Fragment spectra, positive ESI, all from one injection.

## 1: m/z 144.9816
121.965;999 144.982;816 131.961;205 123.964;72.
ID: Likely inorganic or metal-containing ion. (p = 0.80). Elutes at 10.0 min.

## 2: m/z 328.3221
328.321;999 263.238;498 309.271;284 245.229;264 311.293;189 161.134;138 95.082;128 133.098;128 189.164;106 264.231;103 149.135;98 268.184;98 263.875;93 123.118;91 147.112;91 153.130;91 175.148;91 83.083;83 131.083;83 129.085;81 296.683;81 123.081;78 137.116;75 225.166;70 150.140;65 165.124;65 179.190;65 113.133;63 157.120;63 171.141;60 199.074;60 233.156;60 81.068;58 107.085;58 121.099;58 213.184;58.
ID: Best ion formula, uncertain: C20H42NO2+. Some main peaks are unassigned, so the spectrum may be mixed. Elutes at 10.0 min.

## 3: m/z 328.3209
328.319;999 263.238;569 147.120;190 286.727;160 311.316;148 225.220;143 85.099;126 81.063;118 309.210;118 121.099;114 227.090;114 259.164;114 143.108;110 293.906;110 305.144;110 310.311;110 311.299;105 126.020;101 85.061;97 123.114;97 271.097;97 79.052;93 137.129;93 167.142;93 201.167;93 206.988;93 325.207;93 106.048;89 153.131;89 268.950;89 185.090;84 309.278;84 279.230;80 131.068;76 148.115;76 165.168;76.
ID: Best ion formula, uncertain: C20H42NO2+. Some main peaks are unassigned, so the spectrum may be mixed. Elutes at 10.1 min.

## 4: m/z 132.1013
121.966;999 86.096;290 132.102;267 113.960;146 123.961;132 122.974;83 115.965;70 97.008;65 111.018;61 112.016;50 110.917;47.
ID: Precursor loses CH2O2 to 86.096. Small ions: 86.096 C5H12N+. Often a marker: 86.096 (leucine or isoleucine immonium); isomers are possible. Formula: undetermined. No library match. Elutes at 10.1 min.

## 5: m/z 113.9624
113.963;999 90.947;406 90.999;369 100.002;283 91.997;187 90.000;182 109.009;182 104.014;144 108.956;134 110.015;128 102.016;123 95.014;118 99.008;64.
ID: Formula: undetermined. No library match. Elutes at 10.1 min.

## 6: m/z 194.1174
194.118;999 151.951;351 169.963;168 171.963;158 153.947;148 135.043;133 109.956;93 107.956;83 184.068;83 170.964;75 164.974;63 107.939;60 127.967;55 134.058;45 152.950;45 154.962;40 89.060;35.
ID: Best ion formula, uncertain: C11H16NO2+. A better scan would help confirm this. Elutes at 10.1 min.

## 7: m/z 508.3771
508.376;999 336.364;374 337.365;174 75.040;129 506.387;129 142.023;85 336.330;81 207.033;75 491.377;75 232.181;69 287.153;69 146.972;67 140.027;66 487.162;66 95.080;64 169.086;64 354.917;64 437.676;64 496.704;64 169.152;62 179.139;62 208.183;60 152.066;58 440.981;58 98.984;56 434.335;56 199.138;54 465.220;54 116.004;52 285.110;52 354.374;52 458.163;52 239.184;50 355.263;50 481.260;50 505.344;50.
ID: Best ion formula, uncertain: C26H55NO6P+. Elutes at 10.1 min.

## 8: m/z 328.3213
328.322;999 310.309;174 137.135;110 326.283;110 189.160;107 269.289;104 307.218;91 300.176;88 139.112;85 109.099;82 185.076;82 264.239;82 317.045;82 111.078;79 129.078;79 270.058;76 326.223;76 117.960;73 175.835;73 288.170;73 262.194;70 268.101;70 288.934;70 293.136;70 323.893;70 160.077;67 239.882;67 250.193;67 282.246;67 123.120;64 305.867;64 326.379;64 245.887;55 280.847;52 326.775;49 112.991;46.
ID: The ion is C20H42NO2+. Elutes at 10.1 min.

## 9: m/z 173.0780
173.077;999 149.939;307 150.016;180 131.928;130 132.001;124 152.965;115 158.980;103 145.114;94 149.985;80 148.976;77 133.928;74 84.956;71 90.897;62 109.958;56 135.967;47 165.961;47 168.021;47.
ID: Likely inorganic or metal-containing ion. A better scan would help confirm this. (p = 0.69). Elutes at 10.1 min.

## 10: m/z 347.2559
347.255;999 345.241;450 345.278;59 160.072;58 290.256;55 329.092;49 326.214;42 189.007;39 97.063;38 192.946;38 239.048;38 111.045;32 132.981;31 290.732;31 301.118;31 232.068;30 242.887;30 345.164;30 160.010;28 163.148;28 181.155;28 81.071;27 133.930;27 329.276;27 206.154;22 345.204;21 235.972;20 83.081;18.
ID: Best ion formula, uncertain: C20H36NaO3+. A better scan would help confirm this. Elutes at 10.1 min.

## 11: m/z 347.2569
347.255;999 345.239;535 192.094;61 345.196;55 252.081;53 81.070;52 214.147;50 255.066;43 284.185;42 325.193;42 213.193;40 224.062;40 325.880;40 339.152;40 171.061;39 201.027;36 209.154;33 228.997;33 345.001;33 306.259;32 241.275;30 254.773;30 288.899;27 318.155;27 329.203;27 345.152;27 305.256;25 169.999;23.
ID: Best ion formula, uncertain: C20H36NaO3+. A better scan would help confirm this. Elutes at 10.2 min.

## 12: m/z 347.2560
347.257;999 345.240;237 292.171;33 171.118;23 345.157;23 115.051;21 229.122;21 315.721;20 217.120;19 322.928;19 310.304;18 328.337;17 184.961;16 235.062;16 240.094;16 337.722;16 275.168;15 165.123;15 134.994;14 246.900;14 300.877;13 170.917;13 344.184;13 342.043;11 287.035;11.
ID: Best ion formula, uncertain: C20H36NaO3+. A better scan would help confirm this. Elutes at 10.2 min.

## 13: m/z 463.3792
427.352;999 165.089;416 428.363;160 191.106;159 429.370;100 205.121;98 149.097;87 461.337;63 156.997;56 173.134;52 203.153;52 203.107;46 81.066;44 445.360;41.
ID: The ion is C29H51O4+. A better scan would help confirm this. Elutes at 10.2 min.

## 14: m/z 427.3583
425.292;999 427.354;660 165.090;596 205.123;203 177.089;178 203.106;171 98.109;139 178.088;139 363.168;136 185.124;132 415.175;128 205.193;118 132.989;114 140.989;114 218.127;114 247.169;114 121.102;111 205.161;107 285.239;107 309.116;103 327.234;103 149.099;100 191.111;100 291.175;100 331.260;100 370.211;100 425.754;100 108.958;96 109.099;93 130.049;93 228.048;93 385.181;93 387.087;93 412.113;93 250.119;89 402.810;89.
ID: The ion is C29H47O2+. A better scan would help confirm this. Elutes at 10.2 min.

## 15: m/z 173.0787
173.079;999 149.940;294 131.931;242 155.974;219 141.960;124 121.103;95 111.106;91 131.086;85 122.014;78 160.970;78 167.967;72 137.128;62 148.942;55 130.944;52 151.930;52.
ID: Likely inorganic or metal-containing ion. A better scan would help confirm this. (p = 0.78). Elutes at 10.2 min.

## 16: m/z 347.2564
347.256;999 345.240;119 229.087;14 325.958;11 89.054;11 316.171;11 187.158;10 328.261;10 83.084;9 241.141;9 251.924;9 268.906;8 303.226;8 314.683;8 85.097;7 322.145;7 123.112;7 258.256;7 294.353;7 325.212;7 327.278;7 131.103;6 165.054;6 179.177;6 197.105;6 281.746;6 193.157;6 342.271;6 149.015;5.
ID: Best ion formula, uncertain: C20H36NaO3+. This ion alone may not settle the call. Elutes at 10.2 min.

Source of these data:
Species: Mus musculus
Mass spectrometer: maXis
Preparation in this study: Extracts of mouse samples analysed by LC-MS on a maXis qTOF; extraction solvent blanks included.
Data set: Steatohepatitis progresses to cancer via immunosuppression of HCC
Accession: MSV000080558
